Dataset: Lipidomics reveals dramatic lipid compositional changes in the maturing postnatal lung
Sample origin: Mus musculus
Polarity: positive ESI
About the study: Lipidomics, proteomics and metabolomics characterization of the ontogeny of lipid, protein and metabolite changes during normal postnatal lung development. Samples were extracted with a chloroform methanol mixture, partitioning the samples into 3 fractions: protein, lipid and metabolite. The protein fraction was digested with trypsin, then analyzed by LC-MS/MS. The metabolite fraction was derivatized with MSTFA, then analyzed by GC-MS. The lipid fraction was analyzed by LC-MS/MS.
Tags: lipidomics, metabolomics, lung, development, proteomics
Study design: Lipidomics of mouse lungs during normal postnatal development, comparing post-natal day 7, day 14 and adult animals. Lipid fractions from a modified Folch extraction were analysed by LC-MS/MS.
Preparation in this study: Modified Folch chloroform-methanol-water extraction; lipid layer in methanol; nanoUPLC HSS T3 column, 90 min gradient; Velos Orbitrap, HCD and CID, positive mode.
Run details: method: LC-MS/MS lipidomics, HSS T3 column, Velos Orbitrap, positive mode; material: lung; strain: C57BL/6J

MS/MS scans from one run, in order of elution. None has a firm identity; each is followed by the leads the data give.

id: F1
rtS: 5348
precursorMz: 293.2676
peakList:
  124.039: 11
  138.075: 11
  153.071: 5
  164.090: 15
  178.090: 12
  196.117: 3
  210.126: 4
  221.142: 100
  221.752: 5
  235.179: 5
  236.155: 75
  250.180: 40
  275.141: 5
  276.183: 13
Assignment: Ion formula C17H33N4+; adduct and structure open. This scan alone may not settle the call. Some main peaks are unassigned, so the spectrum may be mixed.

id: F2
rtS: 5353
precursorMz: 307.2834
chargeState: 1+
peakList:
  98.096: 47  # C6H12N+
  112.111: 4
  121.028: 4
  138.127: 100  # C9H16N+
  139.122: 5  # C8H15N2+
  153.138: 40  # C9H17N2+
  178.158: 82  # C12H20N+
  179.153: 7  # C11H19N2+
  193.169: 16  # C12H21N2+
  195.184: 5  # C12H23N2+
  218.189: 5  # C15H24N+ loss of C3H11N3
  235.215: 9  # C15H27N2+ loss of C3H8N2
  250.226: 38  # C15H28N3+ loss of C3H7N
  290.257: 7  # C18H32N3+ loss of NH3
Assignment: [M+H]+ of C18H34N4; a weak lead is CCC1CC(=NN=C2CC(C)(C)NC(C)(C)C2)CC(C)(C)N1 or something close to it.
Candidates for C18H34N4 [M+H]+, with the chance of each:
- CC1(C)CC(=NN=C2CC(C)(C)NC(C)(C)C2)CC(C)(C)N1 (22%)
- CCC1CC(=NN=C2CC(C)(C)NC(C)(C)C2)CC(C)(C)N1 (9%)
- not listed (69%)

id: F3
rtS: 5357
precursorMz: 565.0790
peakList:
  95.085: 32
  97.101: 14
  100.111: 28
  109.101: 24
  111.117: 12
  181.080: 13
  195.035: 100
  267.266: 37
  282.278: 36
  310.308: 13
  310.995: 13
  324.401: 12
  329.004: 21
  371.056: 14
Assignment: Low-mass fragments fit 111.117 C8H15+, 109.101 C8H13+, 100.111 C6H14N+, 97.101 C7H13+, 95.085 C7H11+. Formula: undetermined. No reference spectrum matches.

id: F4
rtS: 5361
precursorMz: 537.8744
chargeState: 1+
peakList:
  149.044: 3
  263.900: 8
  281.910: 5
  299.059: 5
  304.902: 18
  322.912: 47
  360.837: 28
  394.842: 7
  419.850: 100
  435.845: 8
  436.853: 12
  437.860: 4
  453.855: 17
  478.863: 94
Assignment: Likely inorganic or metal-containing ion.

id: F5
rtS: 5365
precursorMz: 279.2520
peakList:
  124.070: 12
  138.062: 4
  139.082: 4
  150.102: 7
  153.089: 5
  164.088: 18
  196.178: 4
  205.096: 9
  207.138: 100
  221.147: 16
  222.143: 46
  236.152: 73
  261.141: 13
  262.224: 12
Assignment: Best ion formula, uncertain: C16H31N4+. This scan alone may not settle the call. Some main peaks are unassigned, so the spectrum may be mixed.

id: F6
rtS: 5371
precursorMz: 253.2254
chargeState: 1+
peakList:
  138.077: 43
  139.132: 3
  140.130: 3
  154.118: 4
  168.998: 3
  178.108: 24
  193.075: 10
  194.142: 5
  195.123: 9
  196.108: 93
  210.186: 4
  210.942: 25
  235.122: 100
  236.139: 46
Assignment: Ion formula C15H29N2O+; adduct and structure open. This scan alone may not settle the call. Some main peaks are unassigned, so the spectrum may be mixed.

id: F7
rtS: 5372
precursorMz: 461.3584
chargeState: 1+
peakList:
  100.111: 9
  131.972: 5
  137.056: 7
  149.022: 100  # C8H5O3+
  181.083: 12
  195.098: 11
  253.139: 7
  255.120: 12
  260.749: 5
  269.114: 5
  269.128: 4
  313.160: 9
  352.094: 5
  389.251: 8
Assignment: C29H49O4+; most likely C29H48O4 as [M+H]+. No structure assigned.
Candidates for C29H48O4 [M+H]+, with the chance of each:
- 1-O-decyl 2-O-undecyl benzene-1,2-dicarboxylate, CCCCCCCCCCCOC(=O)c1ccccc1C(=O)OCCCCCCCCCC (20%)
- 2-henicosoxycarbonylbenzoic acid, CCCCCCCCCCCCCCCCCCCCCOC(=O)c1ccccc1C(=O)O (7%)
- not listed (73%)

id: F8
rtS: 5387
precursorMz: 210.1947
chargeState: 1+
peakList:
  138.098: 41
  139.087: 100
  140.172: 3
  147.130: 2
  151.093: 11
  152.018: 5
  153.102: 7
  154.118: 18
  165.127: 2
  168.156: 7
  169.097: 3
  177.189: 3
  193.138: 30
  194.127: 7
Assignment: Ion formula C12H24N3+; adduct and structure open. This scan alone may not settle the call. Some main peaks are unassigned, so the spectrum may be mixed.

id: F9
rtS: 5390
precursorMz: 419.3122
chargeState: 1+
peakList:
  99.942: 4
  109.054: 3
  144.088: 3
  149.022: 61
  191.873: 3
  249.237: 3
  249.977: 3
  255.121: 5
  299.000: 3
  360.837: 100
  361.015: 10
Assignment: C26H43O4+; most likely C26H42O4 as [M+H]+. No structure assigned.

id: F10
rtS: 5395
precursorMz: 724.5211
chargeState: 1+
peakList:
  93.069: 13  # C7H9+
  95.085: 12  # C7H11+
  107.085: 10  # C8H11+
  119.085: 14  # C9H11+
  121.100: 12  # C9H13+
  129.054: 14  # C6H9O3+
  133.100: 11  # C10H13+
  146.981: 10
  164.007: 13
  203.178: 22  # C15H23+
  266.283: 37  # C18H36N+
  361.272: 100  # C23H37O3+
  364.259: 43  # C18H39NO4P+
  541.477: 10
Assignment: A weak lead: PE O-36:5, C41H74NO7P, [M+H]+.

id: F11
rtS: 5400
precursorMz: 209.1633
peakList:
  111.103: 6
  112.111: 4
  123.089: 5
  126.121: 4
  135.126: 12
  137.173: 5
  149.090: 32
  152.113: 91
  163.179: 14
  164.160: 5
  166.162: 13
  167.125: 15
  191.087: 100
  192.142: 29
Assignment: Ion formula C12H21N2O+; adduct and structure open. This scan alone may not settle the call. Some main peaks are unassigned, so the spectrum may be mixed.
